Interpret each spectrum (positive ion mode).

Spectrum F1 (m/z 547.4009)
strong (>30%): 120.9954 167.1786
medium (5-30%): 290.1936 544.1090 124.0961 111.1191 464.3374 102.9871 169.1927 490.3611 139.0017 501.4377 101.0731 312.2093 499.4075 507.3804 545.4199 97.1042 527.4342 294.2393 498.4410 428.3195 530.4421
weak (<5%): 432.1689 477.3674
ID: Ion formula probably C30H59O6S+. A better scan would help confirm this. Observed at 9.3 min.

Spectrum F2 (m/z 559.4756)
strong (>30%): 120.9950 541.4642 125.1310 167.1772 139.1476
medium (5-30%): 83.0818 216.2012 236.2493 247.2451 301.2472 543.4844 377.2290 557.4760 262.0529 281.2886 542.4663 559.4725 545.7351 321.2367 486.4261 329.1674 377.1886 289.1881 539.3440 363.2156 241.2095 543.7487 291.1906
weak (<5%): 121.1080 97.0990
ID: Ion formula probably C36H63O4+. A better scan would help confirm this. Some main peaks are unassigned, so the spectrum may be mixed. Observed at 9.3 min.

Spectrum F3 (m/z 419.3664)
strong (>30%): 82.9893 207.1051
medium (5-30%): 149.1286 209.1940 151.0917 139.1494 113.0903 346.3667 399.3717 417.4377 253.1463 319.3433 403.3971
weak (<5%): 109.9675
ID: Ion formula probably C24H52O3P+. A better scan would help confirm this. Some main peaks are unassigned, so the spectrum may be mixed. Observed at 9.3 min.

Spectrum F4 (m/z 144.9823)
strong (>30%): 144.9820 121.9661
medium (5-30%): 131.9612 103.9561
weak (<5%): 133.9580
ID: Reads as inorganic or metal-containing ion. A better scan would help confirm this. (p = 0.67). Observed at 9.4 min.

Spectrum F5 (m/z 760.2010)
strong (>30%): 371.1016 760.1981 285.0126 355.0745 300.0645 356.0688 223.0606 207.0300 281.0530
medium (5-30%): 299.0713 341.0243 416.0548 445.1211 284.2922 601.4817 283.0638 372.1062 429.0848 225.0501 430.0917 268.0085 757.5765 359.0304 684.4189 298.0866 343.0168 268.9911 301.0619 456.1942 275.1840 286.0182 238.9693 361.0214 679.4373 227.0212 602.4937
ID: Reads as siloxane background ion. A better scan would help confirm this. (p = 0.93). Observed at 9.4 min.

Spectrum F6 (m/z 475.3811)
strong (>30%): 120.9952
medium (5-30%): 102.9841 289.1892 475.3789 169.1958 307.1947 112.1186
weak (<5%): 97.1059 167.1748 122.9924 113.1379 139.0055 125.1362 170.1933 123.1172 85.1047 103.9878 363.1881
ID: Tentative formulas, best first: C27H55O4S+ (score 0.12, explains 46%). By mass alone: 169.1958 C12H25+. Observed at 9.4 min.

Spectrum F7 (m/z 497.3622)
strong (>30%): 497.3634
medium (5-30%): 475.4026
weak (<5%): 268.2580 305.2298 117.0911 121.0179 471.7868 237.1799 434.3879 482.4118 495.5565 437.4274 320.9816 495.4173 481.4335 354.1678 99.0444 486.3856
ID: Ion formula C27H54NaO4S+; adduct and structure open. Another ion of the same compound would help confirm this. Observed at 9.4 min.

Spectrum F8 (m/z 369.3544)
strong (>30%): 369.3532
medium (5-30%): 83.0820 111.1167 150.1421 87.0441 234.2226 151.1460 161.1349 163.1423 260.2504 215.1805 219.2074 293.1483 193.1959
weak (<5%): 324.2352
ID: Ion formula probably C27H45+. A better scan would help confirm this. Observed at 9.5 min.

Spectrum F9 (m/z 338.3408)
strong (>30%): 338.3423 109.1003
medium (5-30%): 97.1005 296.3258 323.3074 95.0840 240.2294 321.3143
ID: Ion formula C22H44NO+; adduct and structure open. A better scan would help confirm this. (p = 0.90). Observed at 9.8 min.
Assigned peaks: 338.3423 C22H44NO+ (precursor); 321.3143 C22H41O+; 109.1003 C8H13+; 97.1005 C7H13+

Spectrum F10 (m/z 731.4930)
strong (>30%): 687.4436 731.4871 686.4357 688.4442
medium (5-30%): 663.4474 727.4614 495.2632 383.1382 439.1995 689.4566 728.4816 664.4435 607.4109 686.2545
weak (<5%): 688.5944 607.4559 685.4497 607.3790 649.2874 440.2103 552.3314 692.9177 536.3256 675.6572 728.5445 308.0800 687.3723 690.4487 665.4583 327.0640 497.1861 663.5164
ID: Ion formula probably C50H64N2NaO+. (p = 0.58). Observed at 9.8 min.
Assigned peaks: 731.4871 C50H64N2NaO+ (precursor); 687.4436 C48H58NNaO+•; 686.4357 C48H57NNaO+; 663.4474 C48H57NO+•; 495.2632 C35H36NaO+; 383.1382 C27H20NaO+

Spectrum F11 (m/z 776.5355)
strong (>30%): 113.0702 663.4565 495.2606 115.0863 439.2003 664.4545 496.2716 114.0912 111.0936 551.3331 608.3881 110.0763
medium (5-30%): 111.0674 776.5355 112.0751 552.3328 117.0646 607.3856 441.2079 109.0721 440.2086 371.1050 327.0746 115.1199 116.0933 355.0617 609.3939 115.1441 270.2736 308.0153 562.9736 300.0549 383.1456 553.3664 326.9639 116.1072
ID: By mass alone: 115.0863 C5H11N2O+, 113.0702 C5H9N2O+. Observed at 9.8 min.

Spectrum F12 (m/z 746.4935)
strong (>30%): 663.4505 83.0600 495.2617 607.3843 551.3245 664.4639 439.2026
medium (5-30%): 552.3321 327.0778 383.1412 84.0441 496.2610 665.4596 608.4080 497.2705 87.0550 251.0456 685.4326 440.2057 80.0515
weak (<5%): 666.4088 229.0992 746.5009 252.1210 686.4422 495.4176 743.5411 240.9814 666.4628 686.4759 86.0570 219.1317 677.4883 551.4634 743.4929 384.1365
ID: By mass alone: 87.0550 C3H7N2O+, 84.0441 C4H6NO+, 83.0600 C4H7N2+. Observed at 9.9 min.

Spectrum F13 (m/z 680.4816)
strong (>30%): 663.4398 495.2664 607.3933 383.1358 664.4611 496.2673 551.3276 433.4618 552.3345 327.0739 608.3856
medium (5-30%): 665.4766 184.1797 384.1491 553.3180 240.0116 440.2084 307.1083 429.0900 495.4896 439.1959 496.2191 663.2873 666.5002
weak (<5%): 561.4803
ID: Ion formula probably C42H67NO4P+. Likely class: Organic phosphoric acids and derivatives. A better scan would help confirm this. (p = 0.84). Observed at 9.9 min.
Assigned peaks: 664.4611 C42H65O4P+•; 608.3856 C37H55NO4P+; 607.3933 C38H56O4P+; 552.3345 C34H49O4P+•; 551.3276 C34H48O4P+; 495.4896 C36H63+; 495.2664 C30H40O4P+; 440.2084 C26H33O4P+•; 384.1491 C22H25O4P+•; 307.1083 C16H20O4P+

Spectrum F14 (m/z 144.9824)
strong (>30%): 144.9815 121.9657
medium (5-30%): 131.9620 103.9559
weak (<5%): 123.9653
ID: Ion formula probably C2H7ClO3P+. A better scan would help confirm this. Some main peaks are unassigned, so the spectrum may be mixed. Observed at 10.0 min.

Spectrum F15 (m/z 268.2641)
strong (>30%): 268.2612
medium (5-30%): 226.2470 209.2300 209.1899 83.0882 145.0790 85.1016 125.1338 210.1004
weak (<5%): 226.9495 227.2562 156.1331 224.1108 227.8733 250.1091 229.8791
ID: Ion formula probably C17H34NO+. Observed at 10.0 min.

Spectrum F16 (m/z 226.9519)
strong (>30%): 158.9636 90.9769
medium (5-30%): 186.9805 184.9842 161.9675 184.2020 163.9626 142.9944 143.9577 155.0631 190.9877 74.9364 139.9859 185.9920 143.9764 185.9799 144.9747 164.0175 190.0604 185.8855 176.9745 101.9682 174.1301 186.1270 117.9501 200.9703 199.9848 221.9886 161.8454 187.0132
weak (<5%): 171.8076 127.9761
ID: Likely salt cluster ion: C3H3O6Na4+. A better scan would help confirm this. (p = 0.95). Observed at 10.0 min.

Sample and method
Sample origin: Homo sapiens
Acquired on: maXis
Dentition stage: Mixed
Method: C18 reverse phase, ESI positive, maXis
Extract: methanol-water (4:1)
Clinical group: healthy, caries free
Material: saliva
Data set: Children Saliva
Tags: Saliva Childhood Caries Health
